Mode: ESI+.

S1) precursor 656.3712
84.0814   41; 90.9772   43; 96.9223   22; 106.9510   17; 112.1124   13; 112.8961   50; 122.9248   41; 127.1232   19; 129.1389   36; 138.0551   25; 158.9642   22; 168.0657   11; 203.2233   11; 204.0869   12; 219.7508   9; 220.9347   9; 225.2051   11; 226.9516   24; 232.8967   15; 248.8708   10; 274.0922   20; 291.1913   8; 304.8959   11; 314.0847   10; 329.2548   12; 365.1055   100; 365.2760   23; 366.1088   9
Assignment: Small ions: 168.0657 C8H10NO3+, 138.0551 C7H8NO2+, 129.1389 C7H17N2+, 127.1232 C7H15N2+, 112.1124 C7H14N+, 84.0814 C5H10N+. Commonly read as 84.0814 (lysine or pipecolate immonium), though other structures fit. Formula: undetermined. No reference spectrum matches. Retention time: 80 s.

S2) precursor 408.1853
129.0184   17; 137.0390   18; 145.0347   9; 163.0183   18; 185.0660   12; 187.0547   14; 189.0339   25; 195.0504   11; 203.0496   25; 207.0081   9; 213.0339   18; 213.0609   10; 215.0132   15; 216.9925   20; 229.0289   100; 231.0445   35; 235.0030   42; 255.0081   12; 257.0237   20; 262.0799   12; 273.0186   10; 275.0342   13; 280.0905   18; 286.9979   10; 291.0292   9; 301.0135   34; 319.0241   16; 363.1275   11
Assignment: Composition C16H27N5NaO6+; not identified further. This ion alone may not settle the call. Retention time: 97 s.

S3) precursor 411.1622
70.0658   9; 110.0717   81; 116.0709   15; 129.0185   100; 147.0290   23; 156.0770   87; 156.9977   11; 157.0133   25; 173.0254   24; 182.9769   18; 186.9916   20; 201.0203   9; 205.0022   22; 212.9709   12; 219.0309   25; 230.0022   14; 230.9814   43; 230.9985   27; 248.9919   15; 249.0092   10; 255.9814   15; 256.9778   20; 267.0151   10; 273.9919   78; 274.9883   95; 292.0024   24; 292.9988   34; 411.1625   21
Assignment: Small ions: 156.0770 C6H10N3O2+, 116.0709 C5H10NO2+, 110.0717 C5H8N3+, 70.0658 C4H8N+. Commonly read as 110.0717 (histidine immonium), though other structures fit. Formula: undetermined. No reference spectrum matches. Retention time: 95 s.

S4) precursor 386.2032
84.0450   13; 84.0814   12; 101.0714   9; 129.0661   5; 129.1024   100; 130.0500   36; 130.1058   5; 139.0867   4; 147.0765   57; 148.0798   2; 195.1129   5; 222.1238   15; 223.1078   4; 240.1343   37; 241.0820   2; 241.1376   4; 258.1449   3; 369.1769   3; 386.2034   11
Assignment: C16H28N5O6+; most likely C16H27N5O6 as [M+H]+. No structure assigned. Likely class: Polypeptides. Retention time: 95 s.
Candidates, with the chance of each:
  NCCCCC(NC(=O)C1CCC(=O)N1)C(=O)NC(CCC(N)=O)C(=O)O as [M+H]+ (in silico) 0.19
  Glu-Lys-Gln, NCCCCC(NC(=O)C(N)CCC(=O)O)C(=O)NC(CCC(N)=O)C(=O)O as [M+H-H2O]+ 0.04
  not listed 0.77
Assigned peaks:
  386.2034 C16H28N5O6+ precursor
  240.1343 C11H18N3O3+
  222.1238 C11H16N3O2+
  195.1129 C10H15N2O2+
  147.0765 C5H11N2O3+
  130.0500 C5H8NO3+
  129.1024 C6H13N2O+
  129.0661 C5H9N2O2+
  101.0714 C4H9N2O+
  84.0814 C5H10N+
  84.0450 C4H6NO+

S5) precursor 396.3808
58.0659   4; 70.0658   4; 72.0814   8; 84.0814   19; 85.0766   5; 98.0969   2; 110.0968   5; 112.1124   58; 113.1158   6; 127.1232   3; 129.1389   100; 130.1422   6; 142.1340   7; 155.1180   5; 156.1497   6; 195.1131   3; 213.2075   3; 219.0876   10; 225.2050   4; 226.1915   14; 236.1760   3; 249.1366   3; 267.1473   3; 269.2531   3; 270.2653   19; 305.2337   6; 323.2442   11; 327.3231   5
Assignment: Small ions: 156.1497 C8H18N3+, 155.1180 C8H15N2O+, 142.1340 C7H16N3+, 129.1389 C7H17N2+, 112.1124 C7H14N+, 110.0968 C7H12N+, 84.0814 C5H10N+, 72.0814 C4H10N+. Commonly read as 84.0814 (lysine or pipecolate immonium), though other structures fit. Formula: undetermined. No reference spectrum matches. Retention time: 74 s.

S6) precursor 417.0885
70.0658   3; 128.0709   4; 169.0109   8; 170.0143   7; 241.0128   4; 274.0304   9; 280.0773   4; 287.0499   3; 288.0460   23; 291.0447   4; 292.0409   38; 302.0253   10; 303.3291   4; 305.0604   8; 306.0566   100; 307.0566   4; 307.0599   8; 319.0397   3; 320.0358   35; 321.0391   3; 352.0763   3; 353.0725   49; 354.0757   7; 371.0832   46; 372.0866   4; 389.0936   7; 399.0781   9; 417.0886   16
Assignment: Mass differences fit CH2O2 to 371.0832, CH2O2 + H2O to 353.0725, C5H7NO3 to 288.0460. Candidate ion formulas, none certain: C16H22N2O7PS+ (95% of fragment height). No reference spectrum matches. Retention time: 171 s.

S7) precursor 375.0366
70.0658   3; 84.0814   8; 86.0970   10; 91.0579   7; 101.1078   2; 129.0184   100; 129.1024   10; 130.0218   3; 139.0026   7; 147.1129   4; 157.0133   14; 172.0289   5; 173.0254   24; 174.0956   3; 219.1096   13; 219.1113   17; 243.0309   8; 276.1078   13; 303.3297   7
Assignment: Small ions: 129.1024 C6H13N2O+, 86.0970 C5H12N+, 84.0814 C5H10N+. Formula: undetermined. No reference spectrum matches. Retention time: 137 s.

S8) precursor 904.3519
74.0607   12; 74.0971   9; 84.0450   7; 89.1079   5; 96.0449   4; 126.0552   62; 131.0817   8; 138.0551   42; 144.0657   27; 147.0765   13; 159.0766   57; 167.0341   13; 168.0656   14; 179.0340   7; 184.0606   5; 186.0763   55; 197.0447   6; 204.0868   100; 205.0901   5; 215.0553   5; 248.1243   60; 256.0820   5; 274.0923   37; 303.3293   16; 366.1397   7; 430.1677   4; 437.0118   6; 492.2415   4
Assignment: Small ions: 159.0766 C6H11N2O3+, 147.0765 C5H11N2O3+, 144.0657 C6H10NO3+, 138.0551 C7H8NO2+, 131.0817 C5H11N2O2+, 126.0552 C6H8NO2+, 84.0450 C4H6NO+, 74.0971 C4H12N+, 74.0607 C3H8NO+. Formula: undetermined. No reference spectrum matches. Retention time: 94 s.

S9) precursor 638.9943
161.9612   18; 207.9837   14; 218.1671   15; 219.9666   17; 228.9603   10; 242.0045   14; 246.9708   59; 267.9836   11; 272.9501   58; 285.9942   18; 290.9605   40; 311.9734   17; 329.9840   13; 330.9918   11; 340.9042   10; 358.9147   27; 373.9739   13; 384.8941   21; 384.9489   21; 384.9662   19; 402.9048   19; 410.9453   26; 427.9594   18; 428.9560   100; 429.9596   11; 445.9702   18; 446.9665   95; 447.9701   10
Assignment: Likely inorganic or metal-containing ion. Retention time: 116 s.

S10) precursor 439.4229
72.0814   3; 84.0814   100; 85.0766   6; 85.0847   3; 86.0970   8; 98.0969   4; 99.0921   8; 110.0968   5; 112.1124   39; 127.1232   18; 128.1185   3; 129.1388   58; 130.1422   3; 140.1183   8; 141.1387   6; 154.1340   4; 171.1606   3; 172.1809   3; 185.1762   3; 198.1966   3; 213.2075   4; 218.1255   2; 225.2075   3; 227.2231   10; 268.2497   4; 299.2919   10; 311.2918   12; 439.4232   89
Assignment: Small ions: 141.1387 C8H17N2+, 140.1183 C7H14N3+, 129.1388 C7H17N2+, 127.1232 C7H15N2+, 112.1124 C7H14N+, 99.0921 C5H11N2+, 86.0970 C5H12N+, 85.0766 C4H9N2+, 84.0814 C5H10N+. Commonly read as 84.0814 (lysine or pipecolate immonium), though other structures fit. Formula: undetermined. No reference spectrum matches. Retention time: 75 s.

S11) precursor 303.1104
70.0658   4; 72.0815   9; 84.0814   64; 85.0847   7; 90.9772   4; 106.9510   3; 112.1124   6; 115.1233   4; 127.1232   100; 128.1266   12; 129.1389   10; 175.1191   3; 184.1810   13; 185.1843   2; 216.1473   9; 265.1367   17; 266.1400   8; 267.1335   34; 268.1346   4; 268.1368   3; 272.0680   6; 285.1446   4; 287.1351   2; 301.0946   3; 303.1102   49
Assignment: Mass differences fit HCl to 267.1335. Small ions: 129.1389 C7H17N2+, 127.1232 C7H15N2+, 112.1124 C7H14N+, 84.0814 C5H10N+, 72.0815 C4H10N+. Commonly read as 84.0814 (lysine or pipecolate immonium), though other structures fit. Formula: undetermined. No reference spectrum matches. Retention time: 83 s.

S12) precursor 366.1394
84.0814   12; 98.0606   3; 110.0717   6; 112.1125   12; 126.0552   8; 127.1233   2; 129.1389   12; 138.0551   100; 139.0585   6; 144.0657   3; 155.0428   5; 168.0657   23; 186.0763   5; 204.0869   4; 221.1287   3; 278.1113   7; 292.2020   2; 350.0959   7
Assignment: [M+H-H2O]+ of C14H25NO11; a weak lead is Gal.beta.1-4GlcNAc, CC(=O)NC1C(O)OC(CO)C(OC2OC(CO)C(O)C(O)C2O)C1O or something close to it. Retention time: 93 s.
Candidates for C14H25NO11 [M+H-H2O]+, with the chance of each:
  Gal.beta.1-4GlcNAc, CC(=O)NC1C(O)OC(CO)C(OC2OC(CO)C(O)C(O)C2O)C1O 0.63
  Glycan Lacto-N-biose, CC(=O)NC1C(O)OC(CO)C(O)C1OC1OC(CO)C(O)C(O)C1O 0.06
  not listed 0.31
Assigned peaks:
  186.0763 C8H12NO4+
  168.0657 C8H10NO3+
  138.0551 C7H8NO2+
  126.0552 C6H8NO2+
  112.1125 C7H14N+
  84.0814 C5H10N+

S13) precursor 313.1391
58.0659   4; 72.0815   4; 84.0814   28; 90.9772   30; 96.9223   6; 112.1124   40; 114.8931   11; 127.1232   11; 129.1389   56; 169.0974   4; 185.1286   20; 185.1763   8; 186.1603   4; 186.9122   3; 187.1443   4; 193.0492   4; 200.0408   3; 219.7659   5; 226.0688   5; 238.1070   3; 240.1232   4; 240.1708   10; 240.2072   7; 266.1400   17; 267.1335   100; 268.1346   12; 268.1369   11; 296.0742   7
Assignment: Mass differences fit CH2O2 to 267.1335. Candidate ion formulas, none certain: C14H21N2O6+ (42% of fragment height). The first would be C14H20N2O6 as [M+H]+. If C14H21N2O6+: fragments: 240.1232 C12H18NO4+, 193.0492 C10H9O4+, 185.1286 C9H17N2O2+, 169.0974 C8H13N2O2+, 129.1389 C7H17N2+, 127.1232 C7H15N2+, 112.1124 C7H14N+, 84.0814 C5H10N+, 72.0815 C4H10N+. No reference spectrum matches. Retention time: 83 s.

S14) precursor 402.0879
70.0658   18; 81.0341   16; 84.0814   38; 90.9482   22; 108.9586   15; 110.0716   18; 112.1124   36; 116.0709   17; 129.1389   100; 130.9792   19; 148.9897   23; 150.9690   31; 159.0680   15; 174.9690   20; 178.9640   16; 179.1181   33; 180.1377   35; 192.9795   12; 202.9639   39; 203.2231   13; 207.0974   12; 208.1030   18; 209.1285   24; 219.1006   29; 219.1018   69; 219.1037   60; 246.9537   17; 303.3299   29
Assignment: Small ions: 129.1389 C7H17N2+, 116.0709 C5H10NO2+, 112.1124 C7H14N+, 110.0716 C5H8N3+, 84.0814 C5H10N+, 81.0341 C5H5O+, 70.0658 C4H8N+. Commonly read as 110.0716 (histidine immonium), 84.0814 (lysine or pipecolate immonium), 70.0658 (proline immonium), though other structures fit. Formula: undetermined. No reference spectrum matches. Retention time: 111 s.

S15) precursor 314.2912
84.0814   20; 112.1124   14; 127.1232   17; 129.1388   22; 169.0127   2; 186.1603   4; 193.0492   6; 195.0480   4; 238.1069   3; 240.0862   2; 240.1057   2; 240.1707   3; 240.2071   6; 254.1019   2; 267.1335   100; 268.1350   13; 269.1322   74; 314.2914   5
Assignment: Small ions: 129.1388 C7H17N2+, 127.1232 C7H15N2+, 112.1124 C7H14N+, 84.0814 C5H10N+. Commonly read as 84.0814 (lysine or pipecolate immonium), though other structures fit. Formula: undetermined. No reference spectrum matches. Retention time: 78 s.

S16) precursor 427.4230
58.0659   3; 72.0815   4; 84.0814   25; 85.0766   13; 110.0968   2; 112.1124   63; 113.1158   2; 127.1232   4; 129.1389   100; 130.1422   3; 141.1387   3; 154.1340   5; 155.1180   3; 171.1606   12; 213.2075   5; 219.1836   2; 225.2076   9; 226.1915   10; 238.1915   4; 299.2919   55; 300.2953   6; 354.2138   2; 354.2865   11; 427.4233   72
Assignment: Small ions: 171.1606 C8H19N4+, 154.1340 C8H16N3+, 129.1389 C7H17N2+, 112.1124 C7H14N+, 85.0766 C4H9N2+, 84.0814 C5H10N+. Commonly read as 84.0814 (lysine or pipecolate immonium), though other structures fit. Formula: undetermined. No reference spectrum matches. Retention time: 76 s.

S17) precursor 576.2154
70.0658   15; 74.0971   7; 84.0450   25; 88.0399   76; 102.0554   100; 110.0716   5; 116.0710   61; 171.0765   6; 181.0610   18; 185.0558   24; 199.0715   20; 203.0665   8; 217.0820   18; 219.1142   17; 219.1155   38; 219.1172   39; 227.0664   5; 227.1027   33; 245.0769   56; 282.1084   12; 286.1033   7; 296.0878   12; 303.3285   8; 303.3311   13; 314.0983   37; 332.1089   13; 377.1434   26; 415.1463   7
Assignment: Tentative composition C22H34N5O13+. Retention time: 164 s.
Assigned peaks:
  377.1434 C14H23N3O9+•
  332.1089 C12H18N3O8+
  314.0983 C12H16N3O7+
  296.0878 C12H14N3O6+
  286.1033 C11H16N3O6+
  282.1084 C12H16N3O5+
  245.0769 C9H13N2O6+
  227.1027 C10H15N2O4+
  227.0664 C9H11N2O5+
  219.1172 C17H15+
  219.1142 C12H15N2O2+
  217.0820 C8H13N2O5+
  203.0665 C7H11N2O5+
  199.0715 C8H11N2O4+
  185.0558 C7H9N2O4+
  181.0610 C8H9N2O3+
  171.0765 C7H11N2O3+
  116.0710 C5H10NO2+
  110.0716 C5H8N3+
  102.0554 C4H8NO2+
  88.0399 C3H6NO2+
  84.0450 C4H6NO+
  74.0971 C4H12N+
  70.0658 C4H8N+

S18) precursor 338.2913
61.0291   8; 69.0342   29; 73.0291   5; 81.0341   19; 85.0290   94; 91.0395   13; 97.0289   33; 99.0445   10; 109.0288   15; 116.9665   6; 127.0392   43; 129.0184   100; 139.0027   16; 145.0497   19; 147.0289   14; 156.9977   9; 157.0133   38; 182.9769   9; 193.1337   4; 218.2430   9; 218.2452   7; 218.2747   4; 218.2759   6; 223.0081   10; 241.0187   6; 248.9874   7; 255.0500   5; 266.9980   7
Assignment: Small ions: 127.0392 C6H7O3+, 109.0288 C6H5O2+, 99.0445 C5H7O2+, 97.0289 C5H5O2+, 91.0395 C3H7O3+, 85.0290 C4H5O2+, 81.0341 C5H5O+, 73.0291 C3H5O2+, 69.0342 C4H5O+, 61.0291 C2H5O2+. Formula: undetermined. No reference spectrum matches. Retention time: 97 s.

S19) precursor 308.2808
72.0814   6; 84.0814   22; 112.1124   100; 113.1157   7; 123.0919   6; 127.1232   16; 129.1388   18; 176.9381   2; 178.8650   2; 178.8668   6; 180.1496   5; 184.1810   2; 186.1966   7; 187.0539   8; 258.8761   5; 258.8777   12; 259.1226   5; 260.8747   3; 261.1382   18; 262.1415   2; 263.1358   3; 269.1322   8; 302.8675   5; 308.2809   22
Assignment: Tentative composition C17H34N5+. Retention time: 79 s.
Assigned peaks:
  308.2809 C17H34N5+ precursor
  186.1966 C10H24N3+
  180.1496 C10H18N3+
  129.1388 C7H17N2+
  127.1232 C7H15N2+
  123.0919 C7H11N2+
  112.1124 C7H14N+
  84.0814 C5H10N+
  72.0814 C4H10N+

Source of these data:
Organism or sample type: Vipera
Acquired on: Q Exactive HF
Preparation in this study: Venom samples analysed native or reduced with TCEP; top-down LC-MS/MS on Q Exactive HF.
Treatment: native (not reduced)
Material: venom
Data set: Top-down venomics of 12 turkish viper species
Accession: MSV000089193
